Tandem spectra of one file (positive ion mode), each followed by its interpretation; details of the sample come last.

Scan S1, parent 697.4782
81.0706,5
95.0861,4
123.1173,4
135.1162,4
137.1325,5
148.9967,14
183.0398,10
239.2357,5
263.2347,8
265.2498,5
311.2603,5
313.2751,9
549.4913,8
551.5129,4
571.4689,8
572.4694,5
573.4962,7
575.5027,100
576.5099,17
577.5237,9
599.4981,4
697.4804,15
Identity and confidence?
Ion C39H70O8P+, likely [M+H]+ of C39H69O8P; structure open. Class: Glycerophospholipids. This scan alone may not settle the call. Confidence 0.86. tR 9.5 min.
Peak assignments: 697.4804 = C39H70O8P+ precursor; 576.5099 = C37H68O4+•; 575.5027 = C37H67O4+; 571.4689 = C37H63O4+; 549.4913 = C35H65O4+; 313.2751 = C19H37O3+; 311.2603 = C19H35O3+; 239.2357 = C16H31O+; 137.1325 = C10H17+; 135.1162 = C10H15+; 81.0706 = C6H9+

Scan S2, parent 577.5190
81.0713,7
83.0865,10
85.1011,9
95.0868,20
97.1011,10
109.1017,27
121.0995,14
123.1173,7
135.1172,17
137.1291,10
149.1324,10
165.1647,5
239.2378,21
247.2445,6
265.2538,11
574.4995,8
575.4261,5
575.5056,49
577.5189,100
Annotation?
The ion is C37H69O4+. Class: Glycerolipids. Confidence 0.99. tR 10.1 min.
Peak assignments: 577.5189 = C37H69O4+ precursor; 239.2378 = C16H31O+; 165.1647 = C12H21+; 149.1324 = C11H17+; 135.1172 = C10H15+; 123.1173 = C9H15+; 109.1017 = C8H13+; 97.1011 = C7H13+; 85.1011 = C6H13+; 83.0865 = C6H11+

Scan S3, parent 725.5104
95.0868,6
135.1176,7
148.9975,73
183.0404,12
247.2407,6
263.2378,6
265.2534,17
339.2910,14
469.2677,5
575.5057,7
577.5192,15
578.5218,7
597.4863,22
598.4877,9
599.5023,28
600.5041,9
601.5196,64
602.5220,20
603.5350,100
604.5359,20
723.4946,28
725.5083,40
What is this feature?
Ion C41H74O8P+, likely [M+H]+ of C41H73O8P; structure open. This scan alone may not settle the call. Confidence 0.90. tR 9.9 min.
Structure candidates for C41H73O8P [M+H]+, most likely first: CCCCCC=CCC=CCCCCCCCC(=O)OCC(COP(=O)(O)OCC)OC(=O)CCCCCCCC=CCC=CCCCCC: 0.30; CCC=CCC=CCC=CCCCCCCCCCC(=O)OC(COC(=O)CCCCCCCC=CCCCCCC)COP(=O)(O)OCC: 0.08; none of these: 0.62
Peak assignments: 725.5083 = C41H74O8P+ precursor; 603.5350 = C39H71O4+; 601.5196 = C39H69O4+; 599.5023 = C39H67O4+; 577.5192 = C37H69O4+; 575.5057 = C37H67O4+; 339.2910 = C21H39O3+; 263.2378 = C18H31O+; 247.2407 = C18H31+; 183.0404 = C5H12O5P+; 135.1176 = C10H15+

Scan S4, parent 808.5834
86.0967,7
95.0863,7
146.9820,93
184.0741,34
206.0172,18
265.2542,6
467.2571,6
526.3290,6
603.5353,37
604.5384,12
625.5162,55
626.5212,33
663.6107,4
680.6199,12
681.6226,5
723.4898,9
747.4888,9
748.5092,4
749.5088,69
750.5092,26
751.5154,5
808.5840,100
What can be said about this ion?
The ion is C44H84NNaO8P+. Class: Glycerophospholipids. Confidence 0.95. tR 10.1 min.
Peak assignments: 808.5840 = C44H84NNaO8P+ precursor; 749.5088 = C41H75NaO8P+ loss of C3H9N; 723.4898 = C39H73NaO8P+ loss of C5H11N; 626.5212 = C35H74NNaO4P+; 146.9820 = C2H5NaO4P+; 95.0863 = C7H11+; 86.0967 = C5H12N+

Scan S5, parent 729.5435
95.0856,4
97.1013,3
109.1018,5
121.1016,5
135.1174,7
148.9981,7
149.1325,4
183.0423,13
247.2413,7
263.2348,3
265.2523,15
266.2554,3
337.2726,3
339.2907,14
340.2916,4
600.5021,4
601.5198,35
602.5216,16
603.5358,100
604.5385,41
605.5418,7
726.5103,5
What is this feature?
Ion C41H78O8P+, likely [M+H]+ of C41H77O8P; structure open. Confidence 0.92. tR 9.4 min.
Structure candidates for C41H77O8P [M+H]+, most likely first: CCCCCC=CCC=CCCCCCCCC(=O)OC(COC(=O)CCCCCCCCCCCCCCCCC)COP(=O)(O)OCC: 0.30; none of these: 0.70
Peak assignments: 603.5358 = C39H71O4+; 601.5198 = C39H69O4+; 339.2907 = C21H39O3+; 247.2413 = C18H31+; 183.0423 = C5H12O5P+; 135.1174 = C10H15+; 121.1016 = C9H13+; 109.1018 = C8H13+

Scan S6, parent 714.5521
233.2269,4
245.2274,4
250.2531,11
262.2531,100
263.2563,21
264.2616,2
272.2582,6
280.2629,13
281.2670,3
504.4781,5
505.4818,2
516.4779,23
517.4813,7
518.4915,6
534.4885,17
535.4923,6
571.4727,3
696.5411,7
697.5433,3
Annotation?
Tentatively the lipid HexCer 34:2;O3 (C40H75NO9, [M+H]+). Confidence 0.53. tR 10.0 min.
Peak assignments: 696.5411 = C40H74NO8+ loss of H2O; 534.4885 = C34H64NO3+; 518.4915 = C34H64NO2+; 516.4779 = C34H62NO2+; 504.4781 = C33H62NO2+; 280.2629 = C18H34NO+; 272.2582 = C16H34NO2+; 262.2531 = C18H32N+; 250.2531 = C17H32N+; 245.2274 = C18H29+

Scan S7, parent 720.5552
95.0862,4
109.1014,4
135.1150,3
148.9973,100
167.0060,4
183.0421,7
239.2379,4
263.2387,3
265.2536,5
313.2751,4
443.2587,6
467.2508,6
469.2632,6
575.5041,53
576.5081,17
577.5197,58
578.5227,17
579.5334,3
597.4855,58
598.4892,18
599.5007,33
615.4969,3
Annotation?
The ion is C39H79NO8P+. Class: Glycerophospholipids. Confidence 0.96. tR 10.2 min.
Peak assignments: 597.4855 = C32H70O7P+; 577.5197 = C37H69O4+; 575.5041 = C37H67O4+; 183.0421 = C5H12O5P+; 109.1014 = C8H13+; 95.0862 = C7H11+

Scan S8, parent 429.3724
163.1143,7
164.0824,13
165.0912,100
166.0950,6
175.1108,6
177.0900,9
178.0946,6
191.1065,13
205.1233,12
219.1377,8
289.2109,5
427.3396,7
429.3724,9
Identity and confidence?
Ion C29H49O2+, likely [M+H]+ of C29H48O2; structure open. Class: Prenol lipids. Confidence 0.72. tR 10.3 min.
Structure candidates for C29H48O2 [M+H]+, most likely first: C=C(C)CCCC(C)CCCC(C)CCCC1(C)CCc2c(C)c(O)c(C)c(C)c2O1: 0.30; C=C(C)C(CCC(C)CCCC(C)C)CCC1(C)CCc2c(C)c(O)c(C)c(C)c2O1: 0.03; none of these: 0.67
Peak assignments: 429.3724 = C29H49O2+ precursor; 219.1377 = C14H19O2+; 205.1233 = C13H17O2+; 191.1065 = C12H15O2+; 177.0900 = C11H13O2+; 175.1108 = C12H15O+; 165.0912 = C10H13O2+; 164.0824 = C10H12O2+•

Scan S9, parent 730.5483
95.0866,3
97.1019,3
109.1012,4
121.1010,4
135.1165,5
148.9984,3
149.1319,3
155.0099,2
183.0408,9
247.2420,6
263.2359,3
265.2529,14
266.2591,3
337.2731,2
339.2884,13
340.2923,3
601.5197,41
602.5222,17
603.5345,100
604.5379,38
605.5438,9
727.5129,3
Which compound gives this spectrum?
[M+H]+ of C41H77O8P; a weak lead is CCCCCC=CCC=CCCCCCCCC(=O)OC(COC(=O)CCCCCCCCCCCCCCCCC)COP(=O)(O)OCC or something close to it. The selected precursor is its M+1 isotope peak. Confidence 0.55. tR 10.5 min.

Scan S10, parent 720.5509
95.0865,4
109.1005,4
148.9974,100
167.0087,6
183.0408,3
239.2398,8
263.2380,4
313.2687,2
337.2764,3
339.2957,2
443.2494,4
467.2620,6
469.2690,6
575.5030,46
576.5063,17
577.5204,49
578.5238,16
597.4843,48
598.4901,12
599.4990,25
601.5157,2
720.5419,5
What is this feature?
The ion is C39H79NO8P+. Class: Glycerophospholipids. Confidence 0.96. tR 10.2 min.
Peak assignments: 597.4843 = C32H70O7P+; 577.5204 = C37H69O4+; 575.5030 = C37H67O4+; 263.2380 = C18H31O+; 95.0865 = C7H11+

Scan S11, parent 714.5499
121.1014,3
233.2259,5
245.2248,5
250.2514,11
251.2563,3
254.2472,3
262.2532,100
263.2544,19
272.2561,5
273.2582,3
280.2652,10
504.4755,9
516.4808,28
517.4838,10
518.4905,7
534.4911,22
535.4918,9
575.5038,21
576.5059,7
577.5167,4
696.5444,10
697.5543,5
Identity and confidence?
Tentatively the lipid HexCer 34:2;O3 (C40H75NO9, [M+H]+). Confidence 0.52. tR 9.9 min.
Peak assignments: 696.5444 = C40H74NO8+ loss of H2O; 575.5038 = C37H67O4+; 534.4911 = C34H64NO3+; 518.4905 = C34H64NO2+; 516.4808 = C34H62NO2+; 504.4755 = C33H62NO2+; 280.2652 = C18H34NO+; 262.2532 = C18H32N+; 250.2514 = C17H32N+; 245.2248 = C18H29+; 233.2259 = C17H29+

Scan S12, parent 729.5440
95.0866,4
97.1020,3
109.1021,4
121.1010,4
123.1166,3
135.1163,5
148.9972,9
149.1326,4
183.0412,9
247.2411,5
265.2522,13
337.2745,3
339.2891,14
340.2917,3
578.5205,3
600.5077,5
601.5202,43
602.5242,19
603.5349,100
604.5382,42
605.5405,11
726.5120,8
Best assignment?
Ion C41H78O8P+, likely [M+H]+ of C41H77O8P; structure open. Confidence 0.93. tR 10.0 min.
Structure candidates for C41H77O8P [M+H]+, most likely first: CCCCCC=CCC=CCCCCCCCC(=O)OC(COC(=O)CCCCCCCCCCCCCCCCC)COP(=O)(O)OCC: 0.30; none of these: 0.70
Peak assignments: 603.5349 = C39H71O4+; 601.5202 = C39H69O4+; 339.2891 = C21H39O3+; 247.2411 = C18H31+; 183.0412 = C5H12O5P+; 135.1163 = C10H15+

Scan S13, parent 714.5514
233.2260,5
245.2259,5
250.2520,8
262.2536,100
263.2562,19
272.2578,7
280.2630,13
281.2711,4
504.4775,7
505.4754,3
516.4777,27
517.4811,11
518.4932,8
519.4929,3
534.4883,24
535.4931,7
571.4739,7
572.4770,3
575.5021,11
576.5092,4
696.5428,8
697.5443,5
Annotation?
Tentatively the lipid HexCer 34:2;O3 (C40H75NO9, [M+H]+). Confidence 0.52. tR 9.9 min.
Peak assignments: 696.5428 = C40H74NO8+ loss of H2O; 575.5021 = C37H67O4+; 571.4739 = C37H63O4+; 534.4883 = C34H64NO3+; 518.4932 = C34H64NO2+; 516.4777 = C34H62NO2+; 504.4775 = C33H62NO2+; 280.2630 = C18H34NO+; 272.2578 = C16H34NO2+; 262.2536 = C18H32N+; 250.2520 = C17H32N+; 245.2259 = C18H29+; 233.2260 = C17H29+

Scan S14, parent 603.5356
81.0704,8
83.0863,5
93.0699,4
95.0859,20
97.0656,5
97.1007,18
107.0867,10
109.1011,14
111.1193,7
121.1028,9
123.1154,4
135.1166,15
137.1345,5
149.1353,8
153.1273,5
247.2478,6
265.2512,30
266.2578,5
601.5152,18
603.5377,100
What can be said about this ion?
Best ion formula, uncertain: C39H71O4+. This spectrum alone may not be enough to confirm it. Confidence 0.67. tR 9.5 min.
Peak assignments: 603.5377 = C39H71O4+ precursor; 153.1273 = C10H17O+; 135.1166 = C10H15+; 109.1011 = C8H13+; 97.1007 = C7H13+; 97.0656 = C6H9O+; 95.0859 = C7H11+; 93.0699 = C7H9+; 83.0863 = C6H11+; 81.0704 = C6H9+

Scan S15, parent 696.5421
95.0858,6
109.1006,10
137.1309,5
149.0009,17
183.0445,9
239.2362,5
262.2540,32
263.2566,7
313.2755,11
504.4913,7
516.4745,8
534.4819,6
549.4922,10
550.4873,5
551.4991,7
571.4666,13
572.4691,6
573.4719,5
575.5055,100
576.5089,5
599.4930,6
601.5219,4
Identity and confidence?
Tentatively the lipid HexCer 34:3;O2 (C40H73NO8, [M+H]+). Confidence 0.54. tR 10.0 min.
Peak assignments: 601.5219 = C39H69O4+ loss of CH5NO4; 575.5055 = C37H67O4+; 573.4719 = C33H65O7+; 549.4922 = C38H63NO+•; 313.2755 = C19H37O3+; 262.2540 = C18H32N+; 239.2362 = C16H31O+; 183.0445 = C12H7O2+; 109.1006 = C8H13+; 95.0858 = C7H11+

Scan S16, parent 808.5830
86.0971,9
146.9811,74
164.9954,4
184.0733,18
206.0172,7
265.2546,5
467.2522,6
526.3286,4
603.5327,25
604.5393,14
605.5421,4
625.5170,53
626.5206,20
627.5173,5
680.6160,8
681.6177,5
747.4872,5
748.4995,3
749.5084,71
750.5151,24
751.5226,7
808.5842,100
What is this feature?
Ion C44H84NNaO8P+, likely [M+Na]+ of C44H84NO8P; structure open. Class: Glycerophospholipids. Confidence 0.70. tR 9.5 min.
Peak assignments: 808.5842 = C44H84NNaO8P+ precursor; 751.5226 = C41H77NaO8P+ loss of C3H7N; 750.5151 = C41H76NaO8P+•; 749.5084 = C41H75NaO8P+ loss of C3H9N; 467.2522 = C23H41NaO6P+; 146.9811 = C2H5NaO4P+; 86.0971 = C5H12N+

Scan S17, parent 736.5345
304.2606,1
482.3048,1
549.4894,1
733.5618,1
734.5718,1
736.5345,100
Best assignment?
The ion is C40H75NNaO9+. Another ion of the same compound would help confirm this. tR 10.0 min.

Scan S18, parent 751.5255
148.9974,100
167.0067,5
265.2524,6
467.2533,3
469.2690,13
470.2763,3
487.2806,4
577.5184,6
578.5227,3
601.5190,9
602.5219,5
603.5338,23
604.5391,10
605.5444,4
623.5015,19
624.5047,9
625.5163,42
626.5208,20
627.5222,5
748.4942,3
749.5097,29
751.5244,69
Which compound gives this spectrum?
Ion C41H77NaO8P+, likely [M+Na]+ of C41H77O8P; structure open. Class: Glycerophospholipids. Confidence 0.99. tR 10.4 min.
Structure candidates for C41H77O8P [M+Na]+, most likely first: CCCCCCCCC=CCCCCCCCC(=O)OCC(COP(=O)(O)OCC)OC(=O)CCCCCCCC=CCCCCCCCC: 0.30; CCCCCCCCC=CCCCCCCCC(=O)OCC(COP(=O)(OC)OC)OC(=O)CCCCCCCC=CCCCCCCCC: 0.07; none of these: 0.63
Peak assignments: 751.5244 = C41H77NaO8P+ precursor; 167.0067 = C2H9NaO5P+; 148.9974 = C2H7NaO4P+

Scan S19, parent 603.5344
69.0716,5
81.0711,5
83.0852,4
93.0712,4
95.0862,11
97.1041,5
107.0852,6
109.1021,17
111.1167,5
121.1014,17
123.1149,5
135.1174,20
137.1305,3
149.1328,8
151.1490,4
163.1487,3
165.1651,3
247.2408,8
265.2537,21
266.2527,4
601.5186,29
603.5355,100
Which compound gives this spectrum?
The ion is C39H71O4+. Class: Glycerolipids. Confidence 0.95. tR 10.0 min.
Peak assignments: 603.5355 = C39H71O4+ precursor; 247.2408 = C18H31+; 163.1487 = C12H19+; 151.1490 = C11H19+; 149.1328 = C11H17+; 135.1174 = C10H15+; 121.1014 = C9H13+; 111.1167 = C8H15+; 109.1021 = C8H13+; 107.0852 = C8H11+; 95.0862 = C7H11+; 83.0852 = C6H11+

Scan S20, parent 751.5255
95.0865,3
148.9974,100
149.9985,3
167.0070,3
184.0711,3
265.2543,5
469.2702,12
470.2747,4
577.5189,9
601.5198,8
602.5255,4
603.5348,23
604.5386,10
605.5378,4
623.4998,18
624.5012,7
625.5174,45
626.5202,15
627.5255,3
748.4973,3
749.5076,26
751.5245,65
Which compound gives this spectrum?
Ion C41H77NaO8P+, likely [M+Na]+ of C41H77O8P; structure open. Class: Glycerophospholipids. Confidence 0.99. tR 9.9 min.
Structure candidates for C41H77O8P [M+Na]+, most likely first: CCCCCCCCC=CCCCCCCCC(=O)OCC(COP(=O)(O)OCC)OC(=O)CCCCCCCC=CCCCCCCCC: 0.30; CCCCCCCCC=CCCCCCCCC(=O)OCC(COP(=O)(OC)OC)OC(=O)CCCCCCCC=CCCCCCCCC: 0.07; none of these: 0.63
Peak assignments: 751.5245 = C41H77NaO8P+ precursor; 148.9974 = C2H7NaO4P+

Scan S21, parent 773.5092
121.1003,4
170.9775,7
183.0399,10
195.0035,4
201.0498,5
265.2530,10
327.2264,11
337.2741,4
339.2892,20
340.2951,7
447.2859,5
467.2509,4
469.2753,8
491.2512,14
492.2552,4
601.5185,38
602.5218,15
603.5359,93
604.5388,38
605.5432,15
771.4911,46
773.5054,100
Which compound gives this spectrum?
Tentatively the lipid PA 40:5 (C43H75O8P, [M+Na]+). Confidence 0.64. tR 10.5 min.
Peak assignments: 773.5054 = C43H75NaO8P+ precursor; 491.2512 = C25H41NaO6P+; 467.2509 = C23H41NaO6P+; 337.2741 = C21H37O3+; 195.0035 = C3H9NaO6P+; 121.1003 = C9H13+

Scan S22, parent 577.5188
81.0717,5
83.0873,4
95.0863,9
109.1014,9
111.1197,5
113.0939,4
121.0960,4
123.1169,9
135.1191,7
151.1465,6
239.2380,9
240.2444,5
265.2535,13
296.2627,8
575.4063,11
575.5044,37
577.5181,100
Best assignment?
The ion is C37H69O4+. tR 10.6 min.

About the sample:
Source given for the study: food metagenome
Acquired on: maXis
Preparation in this study: Standard ethanol extraction; C18 reversed-phase UHPLC; Bruker maXis Impact QTOF, positive polarity LC-MS/MS.
Material: fruit chop - honeydew
Method: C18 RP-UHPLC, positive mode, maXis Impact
Extract: ethanol
Data set: GFOP - Food - Plate20 fruit/veg
Repository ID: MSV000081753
